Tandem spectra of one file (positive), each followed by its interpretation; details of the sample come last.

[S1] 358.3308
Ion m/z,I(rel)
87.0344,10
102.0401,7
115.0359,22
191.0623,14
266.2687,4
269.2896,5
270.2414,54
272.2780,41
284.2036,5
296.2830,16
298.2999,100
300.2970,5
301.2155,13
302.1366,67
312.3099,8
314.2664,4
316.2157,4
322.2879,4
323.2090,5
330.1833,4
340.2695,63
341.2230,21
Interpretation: Ion formula probably C21H44NO3+. Some main peaks are unassigned, so the spectrum may be mixed. Retention time: 1451 s.

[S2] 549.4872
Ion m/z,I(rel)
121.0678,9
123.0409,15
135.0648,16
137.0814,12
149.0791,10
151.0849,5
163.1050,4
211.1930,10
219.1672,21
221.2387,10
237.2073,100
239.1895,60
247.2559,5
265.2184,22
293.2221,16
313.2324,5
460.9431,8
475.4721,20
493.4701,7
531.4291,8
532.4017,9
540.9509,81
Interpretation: Ion formula C35H65O4+; adduct and structure open. This scan alone may not settle the call. Some main peaks are unassigned, so the spectrum may be mixed. Retention time: 1453 s.

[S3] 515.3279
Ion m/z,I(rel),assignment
270.2787,5,
347.1401,8,C19H24O4P+
385.1922,7,C23H30O3P+
403.2026,32,C23H32O4P+
441.2548,42,C27H38O3P+ loss of C4H10O
459.2651,100,C27H40O4P+ loss of C4H8
497.3167,2,
515.3266,10,C31H48O4P+ (precursor)
Interpretation: Ion formula probably C31H48O4P+. Retention time: 1460 s.

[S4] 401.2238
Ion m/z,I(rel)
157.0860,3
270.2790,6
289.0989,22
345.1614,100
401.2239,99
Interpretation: Mass differences fit C4H8 to 345.1614. Ranked ion formulas (unconfirmed): C14H33N4O9+ 0.19. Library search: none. Retention time: 1465 s.

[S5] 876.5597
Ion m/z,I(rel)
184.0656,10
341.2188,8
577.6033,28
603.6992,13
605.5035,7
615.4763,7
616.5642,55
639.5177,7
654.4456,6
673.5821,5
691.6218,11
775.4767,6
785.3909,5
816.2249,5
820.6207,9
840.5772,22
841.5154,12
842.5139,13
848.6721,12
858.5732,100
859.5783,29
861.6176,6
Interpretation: Ion formula probably C45H83NO13P+. Another ion of the same compound would help confirm this. Some main peaks are unassigned, so the spectrum may be mixed. Retention time: 1465 s.

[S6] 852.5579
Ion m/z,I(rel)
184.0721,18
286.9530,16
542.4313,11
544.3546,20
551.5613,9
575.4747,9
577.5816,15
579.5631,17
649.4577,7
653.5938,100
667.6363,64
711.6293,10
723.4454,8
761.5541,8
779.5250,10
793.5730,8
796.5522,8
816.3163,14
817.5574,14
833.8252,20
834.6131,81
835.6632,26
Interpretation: Ion formula probably C43H83NO13P+. This scan alone may not settle the call. Retention time: 1470 s.

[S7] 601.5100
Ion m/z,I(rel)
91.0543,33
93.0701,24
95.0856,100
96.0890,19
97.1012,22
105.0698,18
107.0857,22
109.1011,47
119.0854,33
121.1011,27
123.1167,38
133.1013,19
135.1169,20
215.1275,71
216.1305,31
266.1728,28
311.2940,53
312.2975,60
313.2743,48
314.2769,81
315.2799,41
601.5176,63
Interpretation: Small ions: 135.1169 C10H15+, 133.1013 C10H13+, 123.1167 C9H15+, 121.1011 C9H13+, 119.0854 C9H11+, 109.1011 C8H13+, 107.0857 C8H11+, 105.0698 C8H9+, 97.1012 C7H13+, 95.0856 C7H11+, 93.0701 C7H9+, 91.0543 C7H7+. Often a marker: 91.0543 (benzyl or tropylium); isomers are possible. No confident formula. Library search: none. Retention time: 1471 s.

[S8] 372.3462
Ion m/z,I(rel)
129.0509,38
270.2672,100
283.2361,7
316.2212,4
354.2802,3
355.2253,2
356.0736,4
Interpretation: Ion formula probably C22H46NO3+. This scan alone may not settle the call. Some main peaks are unassigned, so the spectrum may be mixed. Retention time: 1475 s.

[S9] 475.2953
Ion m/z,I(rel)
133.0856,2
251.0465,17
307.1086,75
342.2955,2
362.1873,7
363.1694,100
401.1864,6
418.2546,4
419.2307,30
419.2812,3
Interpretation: Ion formula probably C28H44O4P+. The call may need more than this one scan. Retention time: 1476 s.

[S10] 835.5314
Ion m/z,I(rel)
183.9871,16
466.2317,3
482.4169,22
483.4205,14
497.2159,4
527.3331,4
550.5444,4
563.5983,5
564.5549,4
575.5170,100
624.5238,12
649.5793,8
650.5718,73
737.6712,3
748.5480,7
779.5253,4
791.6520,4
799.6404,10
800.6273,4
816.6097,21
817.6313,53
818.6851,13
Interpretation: A weak lead: PI 34:2, C43H79O13P, [M+H]+. Retention time: 1483 s.

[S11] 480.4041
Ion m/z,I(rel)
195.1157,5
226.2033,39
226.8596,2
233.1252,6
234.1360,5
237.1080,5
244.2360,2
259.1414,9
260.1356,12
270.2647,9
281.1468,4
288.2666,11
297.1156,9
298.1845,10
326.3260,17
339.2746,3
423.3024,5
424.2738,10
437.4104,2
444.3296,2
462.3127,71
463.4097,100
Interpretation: Ion formula probably C29H54NO4+. This scan alone may not settle the call. Retention time: 1484 s.

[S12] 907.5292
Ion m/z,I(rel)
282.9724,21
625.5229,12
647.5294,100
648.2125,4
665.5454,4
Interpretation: Likely the lipid PI 40:8 (C49H79O13P, [M+H]+). This scan alone may not settle the call. Retention time: 1487 s.

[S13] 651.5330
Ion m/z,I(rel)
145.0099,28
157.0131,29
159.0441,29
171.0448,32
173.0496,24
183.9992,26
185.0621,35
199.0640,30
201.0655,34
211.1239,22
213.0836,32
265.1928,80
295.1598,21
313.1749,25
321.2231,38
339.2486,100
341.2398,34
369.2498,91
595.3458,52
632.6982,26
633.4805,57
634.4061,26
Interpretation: Ion formula C43H71O4+; adduct and structure open. This scan alone may not settle the call. Some main peaks are unassigned, so the spectrum may be mixed. Retention time: 1495 s.

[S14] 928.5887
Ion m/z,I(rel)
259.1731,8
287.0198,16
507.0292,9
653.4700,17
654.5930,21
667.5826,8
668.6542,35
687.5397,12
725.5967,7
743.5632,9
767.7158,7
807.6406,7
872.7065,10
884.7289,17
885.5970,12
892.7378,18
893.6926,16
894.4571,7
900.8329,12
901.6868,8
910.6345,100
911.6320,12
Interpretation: Ion formula probably C49H87NO13P+. Some main peaks are unassigned, so the spectrum may be mixed. Retention time: 1496 s.

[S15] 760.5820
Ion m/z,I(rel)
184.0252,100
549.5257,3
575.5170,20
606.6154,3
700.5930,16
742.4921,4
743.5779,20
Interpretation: Ion formula probably C42H83NO8P+. This scan alone may not settle the call. Retention time: 1499 s.

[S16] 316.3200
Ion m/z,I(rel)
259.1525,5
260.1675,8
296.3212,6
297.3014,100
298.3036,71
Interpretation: Ion formula C19H42NO2+; adduct and structure open. This scan alone may not settle the call. Retention time: 1500 s.
Ranked candidates for C19H38O2 [M+NH4]+: 0.27 FA 19:0, CCCCCCCCCCCCCCCCCCC(=O)O | 0.07 Methyl stearate, CCCCCCCCCCCCCCCCCC(=O)OC | 0.66 none of these

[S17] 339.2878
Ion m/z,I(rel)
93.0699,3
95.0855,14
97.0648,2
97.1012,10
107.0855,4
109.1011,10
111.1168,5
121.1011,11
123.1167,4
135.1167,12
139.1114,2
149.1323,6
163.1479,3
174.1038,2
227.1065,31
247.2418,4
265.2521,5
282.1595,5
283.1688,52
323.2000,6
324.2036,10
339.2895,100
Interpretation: Ion formula C21H39O3+; adduct and structure open. Retention time: 1501 s.

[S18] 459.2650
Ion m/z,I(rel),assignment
291.0780,11,C15H16O4P+
347.1403,57,C19H24O4P+
385.3073,3,
403.2028,100,C23H32O4P+ loss of C4H8
459.2649,6,C27H40O4P+ (precursor)
Interpretation: Ion formula probably C27H40O4P+. Retention time: 1503 s.

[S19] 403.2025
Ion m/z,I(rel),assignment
197.0362,9,C9H10O3P+
291.0782,52,C15H16O4P+
347.1405,100,C19H24O4P+ loss of C4H8
403.2031,65,C23H32O4P+ (precursor)
Interpretation: Ion formula probably C23H32O4P+. Retention time: 1504 s.
Ranked candidates for C23H31O4P [M+H]+: 0.31 Cc1cc2c(c(C(C)(C)C)c1)OP(=O)(O)Oc1c(cc(C)cc1C(C)(C)C)C2 | 0.69 none of these

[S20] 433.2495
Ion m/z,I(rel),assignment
265.0622,12,C13H14O4P+
321.1248,59,C17H22O4P+
377.1871,100,C21H30O4P+ loss of C4H8
433.2491,26,C25H38O4P+ (precursor)
Interpretation: Ion C25H38O4P+, likely [M+H]+ of C25H37O4P; structure open. Retention time: 1513 s.

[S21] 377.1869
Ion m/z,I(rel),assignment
265.0622,55,C13H14O4P+
321.1248,100,C17H22O4P+ loss of C4H8
377.1871,60,C21H30O4P+ (precursor)
Interpretation: Ion formula probably C21H30O4P+. Class: Organic phosphoric acids and derivatives. Retention time: 1514 s.
Ranked candidates for C21H29O4P [M+H]+: 0.21 bis(4-tert-butylphenyl) methyl phosphate, COP(=O)(Oc1ccc(C(C)(C)C)cc1)Oc1ccc(C(C)(C)C)cc1 | 0.04 bis(2-tert-butylphenyl) methyl phosphate, COP(=O)(Oc1ccccc1C(C)(C)C)Oc1ccccc1C(C)(C)C | 0.75 none of these

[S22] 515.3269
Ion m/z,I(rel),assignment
347.1400,23,C19H24O4P+
403.2025,100,C23H32O4P+
459.2652,27,C27H40O4P+ loss of C4H8
515.3271,3,C31H48O4P+ (precursor)
Interpretation: Ion C31H48O4P+, likely [M+H]+ of C31H47O4P; structure open. Retention time: 1518 s.

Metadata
Organism or sample type: Homo sapiens
MS platform: LTQ Orbitrap Velos
Preparation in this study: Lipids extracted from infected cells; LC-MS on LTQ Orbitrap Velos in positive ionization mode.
Run details: material: cells; strain: 2B4; time: 12 h post-infection; method: lipidomics, positive ionization, LTQ Orbitrap Velos; dose: MOI 5; treatment: icSARS-CoV delta ORF6 mutant infection
Title: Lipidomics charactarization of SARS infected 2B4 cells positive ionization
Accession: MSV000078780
